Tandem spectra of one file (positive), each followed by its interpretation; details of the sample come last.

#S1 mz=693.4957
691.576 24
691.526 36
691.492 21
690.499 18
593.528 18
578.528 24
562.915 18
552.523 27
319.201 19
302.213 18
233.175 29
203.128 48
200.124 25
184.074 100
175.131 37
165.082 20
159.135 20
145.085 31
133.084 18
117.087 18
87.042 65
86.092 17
Ion formula probably C39H70N2O6P+. RT = 586 s

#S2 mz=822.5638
785.479 10
782.563 11
766.507 17
765.497 9
764.587 10
764.483 19 C42H71NO9P+
763.525 9 C44H76O8P+
763.482 16 C43H72O9P+
761.526 9
756.542 9
641.513 16
640.500 31
639.489 14
637.578 9
423.316 16
340.034 10
305.979 17
206.054 18
185.073 16
184.073 100
146.980 25
117.092 8 C6H13O2+
Likely formula C46H80NO9P ([M+H]+, ion C46H81NO9P+). Estimated probability 0.75. RT = 581 s

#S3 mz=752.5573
749.613 15
701.405 16
697.470 50
695.508 21
694.512 24 C40H73NO6P+
683.490 16
613.557 16 C41H73O3+
613.483 18
599.505 16
574.494 17
573.485 38 C37H65O4+
570.526 26
551.506 16
389.308 21
361.279 16
267.267 17 C18H35O+
239.235 25 C16H31O+
186.085 16
184.073 100
149.133 16 C11H17+
146.982 72
123.115 16 C9H15+
Ion formula probably C43H79NO7P+. Estimated probability 0.75. RT = 556 s

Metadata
Species named by the depositors: Homo sapiens
Mass spectrometer: maXis
Study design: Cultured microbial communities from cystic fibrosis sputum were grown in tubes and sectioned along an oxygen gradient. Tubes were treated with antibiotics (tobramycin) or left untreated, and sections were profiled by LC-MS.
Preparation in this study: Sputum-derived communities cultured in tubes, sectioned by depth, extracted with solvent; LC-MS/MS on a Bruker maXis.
Material: sputum culture section
Treatment: tobramycin
Title: 3D WinCF Tubes
Accession: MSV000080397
